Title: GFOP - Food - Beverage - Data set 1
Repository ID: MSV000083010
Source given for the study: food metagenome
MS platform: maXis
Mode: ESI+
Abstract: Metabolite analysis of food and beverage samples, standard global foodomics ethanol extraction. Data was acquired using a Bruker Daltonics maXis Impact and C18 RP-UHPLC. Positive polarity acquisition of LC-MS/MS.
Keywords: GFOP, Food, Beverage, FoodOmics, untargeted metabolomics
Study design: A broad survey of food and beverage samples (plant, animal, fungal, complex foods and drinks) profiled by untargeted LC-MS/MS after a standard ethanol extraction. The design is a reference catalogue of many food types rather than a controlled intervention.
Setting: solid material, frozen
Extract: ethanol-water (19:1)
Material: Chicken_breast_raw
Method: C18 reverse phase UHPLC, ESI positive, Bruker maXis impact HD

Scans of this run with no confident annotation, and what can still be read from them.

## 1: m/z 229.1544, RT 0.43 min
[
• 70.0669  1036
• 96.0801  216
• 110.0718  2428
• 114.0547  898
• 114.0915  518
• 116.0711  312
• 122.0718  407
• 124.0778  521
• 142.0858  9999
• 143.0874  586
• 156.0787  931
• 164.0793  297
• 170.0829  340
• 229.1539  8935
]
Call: [M]+ of C11H21N2O3, probably Tmap, CC(C(=O)N1CCCC1C(=O)[O-])[N+](C)(C)C. Confidence 0.77.
Peak formulas, by exact mass: 114.0547 C5H8NO2+ | 114.0915 C6H12NO+ | 142.0858 C7H12NO2+ loss of C4H9NO | 229.1539 precursor
Possible structures for C11H20N2O3 [M]+ (probability): 0.77 Tmap, CC(C(=O)N1CCCC1C(=O)[O-])[N+](C)(C)C | 0.23 not listed

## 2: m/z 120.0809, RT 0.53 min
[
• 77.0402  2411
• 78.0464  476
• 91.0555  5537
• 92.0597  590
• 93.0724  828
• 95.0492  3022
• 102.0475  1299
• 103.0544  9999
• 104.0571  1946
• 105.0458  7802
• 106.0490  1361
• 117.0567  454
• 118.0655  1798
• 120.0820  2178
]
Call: Composition C8H10N+; not identified further. This scan alone may not settle the call.

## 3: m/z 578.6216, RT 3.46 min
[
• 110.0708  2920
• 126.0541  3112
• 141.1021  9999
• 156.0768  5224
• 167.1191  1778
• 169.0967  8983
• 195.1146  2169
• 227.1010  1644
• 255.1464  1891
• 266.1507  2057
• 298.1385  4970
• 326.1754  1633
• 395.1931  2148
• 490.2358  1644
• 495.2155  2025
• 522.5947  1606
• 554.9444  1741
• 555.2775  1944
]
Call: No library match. Formula: undetermined. Small ions: 156.0768 C6H10N3O2+, 110.0708 C5H8N3+. Possible markers: 110.0708 (histidine immonium).

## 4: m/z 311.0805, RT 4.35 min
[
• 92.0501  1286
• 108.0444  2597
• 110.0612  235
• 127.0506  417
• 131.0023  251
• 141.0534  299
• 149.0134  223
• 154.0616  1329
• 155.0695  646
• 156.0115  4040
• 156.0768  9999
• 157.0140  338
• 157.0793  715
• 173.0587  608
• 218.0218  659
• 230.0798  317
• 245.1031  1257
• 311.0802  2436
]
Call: [M+H]+ of C12H14N4O4S, probably Sulfadimethoxine, COc1cc(NS(=O)(=O)c2ccc(N)cc2)nc(OC)n1. Confidence 0.79.
Peak formulas, by exact mass: 92.0501 C6H6N+ (*c1ccc(N)cc1) | 108.0444 C6H6NO+ | 127.0506 C5H7N2O2+ | 154.0616 C6H8N3O2+ (*Nc1cc(OC)nc(OC)n1) | 156.0115 C6H6NO2S+ (*S(=O)(=O)c1ccc(N)cc1) | 156.0768 C6H10N3O2+ (*Nc1cc(OC)nc(OC)n1) | 245.1031 C12H13N4O2+ loss of H2O2S | 311.0802 precursor
Possible structures for C12H14N4O4S [M+H]+ (probability): 0.79 Sulfadimethoxine, COc1cc(NS(=O)(=O)c2ccc(N)cc2)nc(OC)n1 | 0.09 sulphamoprine, COc1cc(OC)nc(NS(=O)(=O)c2ccc(N)cc2)n1 | 0.05 Sulfadoxine, COc1ncnc(NS(=O)(=O)c2ccc(N)cc2)c1OC | 0.07 not listed

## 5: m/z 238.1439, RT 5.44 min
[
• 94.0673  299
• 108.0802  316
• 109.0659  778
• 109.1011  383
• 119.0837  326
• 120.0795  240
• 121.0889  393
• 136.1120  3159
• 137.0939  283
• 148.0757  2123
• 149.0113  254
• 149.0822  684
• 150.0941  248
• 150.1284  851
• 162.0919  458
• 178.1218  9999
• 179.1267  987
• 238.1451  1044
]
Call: Composition C13H20NO3+; not identified further. This scan alone may not settle the call.

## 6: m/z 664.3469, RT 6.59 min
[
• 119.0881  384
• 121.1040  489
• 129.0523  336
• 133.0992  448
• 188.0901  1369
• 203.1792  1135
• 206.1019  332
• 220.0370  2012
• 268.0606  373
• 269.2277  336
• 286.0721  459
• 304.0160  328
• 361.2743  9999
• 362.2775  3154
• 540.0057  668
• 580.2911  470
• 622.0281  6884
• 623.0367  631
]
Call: Ion C31H55NO12P+, likely [M+H]+ of C31H54NO12P; structure open. Class: Glycerophospholipids. Confidence 0.89.
Peak formulas, by exact mass: 203.1792 C15H23+ | 220.0370 C7H11NO5P+ | 286.0721 C15H12NO5+ | 361.2743 C23H37O3+ | 580.2911 C26H47NO11P+ loss of C5H8O
Possible structures for C31H54NO12P [M+H]+ (probability): 0.15 CCCCCC=CCC=CCC=CCC=CCCCC(=O)OC(CO)COP(=O)(O)OCCNCC1(O)OCC(O)C(O)C1O (in silico) | 0.06 CCCCCC=CCC=CCC=CCC=CCCCC(=O)OCC(O)COP(=O)(O)OCCNCC1(O)OCC(O)C(O)C1O (in silico) | 0.79 not listed

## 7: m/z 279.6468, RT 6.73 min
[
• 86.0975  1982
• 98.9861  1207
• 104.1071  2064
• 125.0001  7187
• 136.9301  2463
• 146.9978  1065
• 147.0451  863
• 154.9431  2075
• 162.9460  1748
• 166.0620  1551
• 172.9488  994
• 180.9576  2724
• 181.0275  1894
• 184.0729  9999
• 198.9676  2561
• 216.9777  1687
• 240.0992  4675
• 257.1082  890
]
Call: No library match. Formula: undetermined.

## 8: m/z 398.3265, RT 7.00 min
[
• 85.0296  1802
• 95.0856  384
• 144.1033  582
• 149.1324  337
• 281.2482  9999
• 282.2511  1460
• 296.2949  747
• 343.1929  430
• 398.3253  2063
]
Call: Best ion formula, uncertain: C23H44NO4+. Confidence 0.63.
Peak formulas, by exact mass: 281.2482 C18H33O2+ | 296.2949 C19H38NO+ | 398.3253 precursor

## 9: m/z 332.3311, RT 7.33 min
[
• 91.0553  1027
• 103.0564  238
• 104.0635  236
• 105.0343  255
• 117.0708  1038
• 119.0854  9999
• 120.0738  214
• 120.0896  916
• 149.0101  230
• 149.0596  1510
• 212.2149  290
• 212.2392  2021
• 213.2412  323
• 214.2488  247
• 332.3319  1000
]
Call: Tentatively dodecyl-[(4-ethylphenyl)methyl]-dimethylazanium, CCCCCCCCCCCC[N+](C)(C)Cc1ccc(CC)cc1 or a related isomer (C23H42N, [M]+). This scan alone may not settle the call. Confidence 0.54.
Peak formulas, by exact mass: 91.0553 C7H7+ | 117.0708 C9H9+ | 119.0854 C9H11+ | 332.3319 precursor
Possible structures for C23H42N [M]+ (probability): 0.54 dodecyl-[(4-ethylphenyl)methyl]-dimethylazanium, CCCCCCCCCCCC[N+](C)(C)Cc1ccc(CC)cc1 | 0.46 not listed

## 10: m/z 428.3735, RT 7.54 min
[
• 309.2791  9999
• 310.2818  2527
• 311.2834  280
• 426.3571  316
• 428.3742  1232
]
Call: Tentatively CCCCCCCCC=CCCCCCCCC(=O)OCC[N+](C)(CCO)CCO or a related isomer (C25H50NO4, [M]+). Confidence 0.59.
Peak formulas, by exact mass: 309.2791 C20H37O2+ | 428.3742 precursor
Possible structures for C25H50NO4 [M]+ (probability): 0.59 CCCCCCCCC=CCCCCCCCC(=O)OCC[N+](C)(CCO)CCO | 0.41 not listed

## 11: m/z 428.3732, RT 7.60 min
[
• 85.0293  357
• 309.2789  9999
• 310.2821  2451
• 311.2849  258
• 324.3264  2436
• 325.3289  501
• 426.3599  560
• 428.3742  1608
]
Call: Tentatively CCCCCCCCC=CCCCCCCCC(=O)OCC[N+](C)(CCO)CCO or a related isomer (C25H50NO4, [M]+). Confidence 0.57.
Peak formulas, by exact mass: 309.2789 C20H37O2+ | 324.3264 C21H42NO+ | 428.3742 precursor
Possible structures for C25H50NO4 [M]+ (probability): 0.57 CCCCCCCCC=CCCCCCCCC(=O)OCC[N+](C)(CCO)CCO | 0.43 not listed

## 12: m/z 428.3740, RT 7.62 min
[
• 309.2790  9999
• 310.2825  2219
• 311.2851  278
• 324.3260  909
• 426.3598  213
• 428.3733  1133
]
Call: Tentatively CCCCCCCCC=CCCCCCCCC(=O)OCC[N+](C)(CCO)CCO or a related isomer (C25H50NO4, [M]+). Confidence 0.59.
Peak formulas, by exact mass: 309.2790 C20H37O2+ | 324.3260 C21H42NO+ | 428.3733 precursor
Possible structures for C25H50NO4 [M]+ (probability): 0.59 CCCCCCCCC=CCCCCCCCC(=O)OCC[N+](C)(CCO)CCO | 0.41 not listed

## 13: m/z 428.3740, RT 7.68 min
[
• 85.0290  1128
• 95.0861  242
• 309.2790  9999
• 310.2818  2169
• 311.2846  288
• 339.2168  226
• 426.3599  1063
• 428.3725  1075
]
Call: Tentatively CCCCCCCCC=CCCCCCCCC(=O)OCC[N+](C)(CCO)CCO or a related isomer (C25H50NO4, [M]+). Confidence 0.57.
Peak formulas, by exact mass: 85.0290 C4H5O2+ | 309.2790 C20H37O2+ | 428.3725 precursor
Possible structures for C25H50NO4 [M]+ (probability): 0.57 CCCCCCCCC=CCCCCCCCC(=O)OCC[N+](C)(CCO)CCO | 0.43 not listed

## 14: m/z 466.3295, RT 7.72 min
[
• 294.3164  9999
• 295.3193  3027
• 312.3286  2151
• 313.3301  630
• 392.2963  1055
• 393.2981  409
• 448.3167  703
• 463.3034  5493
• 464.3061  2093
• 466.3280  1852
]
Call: Composition C23H49NO6P+; not identified further. This scan alone may not settle the call.

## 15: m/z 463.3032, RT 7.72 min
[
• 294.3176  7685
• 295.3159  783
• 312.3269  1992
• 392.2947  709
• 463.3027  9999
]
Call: Composition C25H44NaO6+; not identified further. This ion alone may not settle the call.

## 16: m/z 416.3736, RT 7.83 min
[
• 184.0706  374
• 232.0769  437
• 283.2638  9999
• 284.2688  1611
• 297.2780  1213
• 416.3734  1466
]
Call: Best ion formula, uncertain: C24H50NO4+. Confidence 0.71.
Peak formulas, by exact mass: 283.2638 C18H35O2+ | 297.2780 C19H37O2+ | 416.3734 precursor

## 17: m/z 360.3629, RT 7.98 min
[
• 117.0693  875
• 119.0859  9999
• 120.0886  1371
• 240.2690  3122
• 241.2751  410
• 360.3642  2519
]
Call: Composition C25H46N+; not identified further. This scan alone may not settle the call. Confidence 0.92.
Peak formulas, by exact mass: 117.0693 C9H9+ | 119.0859 C9H11+ | 240.2690 C16H34N+ | 360.3642 precursor

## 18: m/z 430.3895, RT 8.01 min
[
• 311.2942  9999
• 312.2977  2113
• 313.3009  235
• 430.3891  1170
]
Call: Tentatively bis(2-hydroxyethyl)-methyl-(2-octadecanoyloxyethyl)azanium, CCCCCCCCCCCCCCCCCC(=O)OCC[N+](C)(CCO)CCO or a related isomer (C25H52NO4, [M]+). Confidence 0.62.
Peak formulas, by exact mass: 311.2942 C20H39O2+ | 430.3891 precursor
Possible structures (probability): 0.62 bis(2-hydroxyethyl)-methyl-(2-octadecanoyloxyethyl)azanium, CCCCCCCCCCCCCCCCCC(=O)OCC[N+](C)(CCO)CCO as [M]+ | 0.04 2-(2-prop-2-enoxyethoxy)ethyl octadecanoate, C=CCOCCOCCOC(=O)CCCCCCCCCCCCCCCCC as [M+NH4]+ | 0.03 2-[2-[2-(methylamino)ethoxy]ethoxy]ethyl octadecanoate, CCCCCCCCCCCCCCCCCC(=O)OCCOCCOCCNC as [M+H]+ | 0.31 not listed

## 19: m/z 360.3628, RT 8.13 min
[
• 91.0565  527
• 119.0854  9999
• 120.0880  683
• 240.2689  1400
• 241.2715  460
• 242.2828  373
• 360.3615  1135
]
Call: Tentatively (4-ethylphenyl)methyl-dimethyl-tetradecylazanium, CCCCCCCCCCCCCC[N+](C)(C)Cc1ccc(CC)cc1 or a related isomer (C25H46N, [M]+). Confidence 0.62.
Peak formulas, by exact mass: 119.0854 C9H11+ | 240.2689 C16H34N+ | 360.3615 precursor
Possible structures for C25H46N [M]+ (probability): 0.62 (4-ethylphenyl)methyl-dimethyl-tetradecylazanium, CCCCCCCCCCCCCC[N+](C)(C)Cc1ccc(CC)cc1 | 0.38 not listed

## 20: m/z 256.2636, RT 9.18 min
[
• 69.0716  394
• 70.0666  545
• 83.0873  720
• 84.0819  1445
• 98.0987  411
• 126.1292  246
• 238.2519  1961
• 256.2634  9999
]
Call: Composition C16H34NO+; not identified further. This scan alone may not settle the call.

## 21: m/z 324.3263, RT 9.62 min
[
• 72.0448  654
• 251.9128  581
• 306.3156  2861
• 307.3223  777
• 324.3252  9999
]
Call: Ion C21H42NO+, likely [M+H]+ of C21H41NO; structure open. Confidence 0.76.
Peak formulas, by exact mass: 72.0448 C3H6NO+ | 306.3156 C21H40N+ loss of H2O | 324.3252 precursor

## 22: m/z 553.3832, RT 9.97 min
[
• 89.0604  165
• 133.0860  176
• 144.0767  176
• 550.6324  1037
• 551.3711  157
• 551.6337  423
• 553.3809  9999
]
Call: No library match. Formula: undetermined. Small ions: 144.0767 C5H10N3O2+, 89.0604 C4H9O2+. Possible markers: 89.0604 (polyethylene glycol unit).

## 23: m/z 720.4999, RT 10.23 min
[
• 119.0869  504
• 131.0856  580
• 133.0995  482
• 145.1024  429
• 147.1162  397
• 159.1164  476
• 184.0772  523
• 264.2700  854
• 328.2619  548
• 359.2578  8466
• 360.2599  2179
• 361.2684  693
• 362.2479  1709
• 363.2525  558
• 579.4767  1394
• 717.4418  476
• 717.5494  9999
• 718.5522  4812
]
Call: Best ion formula, uncertain: C41H71NO7P+. This scan alone may not settle the call.

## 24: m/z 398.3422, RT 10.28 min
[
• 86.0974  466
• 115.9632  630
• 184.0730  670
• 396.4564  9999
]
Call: Best ion formula, uncertain: C27H44NO+. Much of the strong signal is not assigned to this ion.

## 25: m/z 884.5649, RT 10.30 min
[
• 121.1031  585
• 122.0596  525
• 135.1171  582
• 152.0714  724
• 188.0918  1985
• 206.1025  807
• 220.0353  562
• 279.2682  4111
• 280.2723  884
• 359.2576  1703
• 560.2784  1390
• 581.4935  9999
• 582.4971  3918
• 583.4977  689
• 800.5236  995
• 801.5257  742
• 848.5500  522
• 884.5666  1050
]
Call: Ion C47H83NO12P+, likely [M+H]+ of C47H82NO12P; structure open. Confidence 0.78.
Peak formulas, by exact mass: 122.0596 C7H8NO+ | 135.1171 C10H15+ | 152.0714 C8H10NO2+ | 188.0918 C8H14NO4+ | 206.1025 C8H16NO5+ | 279.2682 C19H35O+ | 359.2576 C23H35O3+ | 800.5236 C46H75NO8P+ loss of CH8O4 | 801.5257 C43H78O11P+ loss of C4H5NO | 884.5666 precursor
Possible structures for C47H82NO12P [M+H]+ (probability): 0.17 CCC=CCC=CCC=CCC=CCC=CCCCC(=O)OC(COC=CCCCCCCCCCCCCCC)COP(=O)(O)OCCNCC1(O)OCC(O)C(O)C1O (in silico) | 0.83 not listed
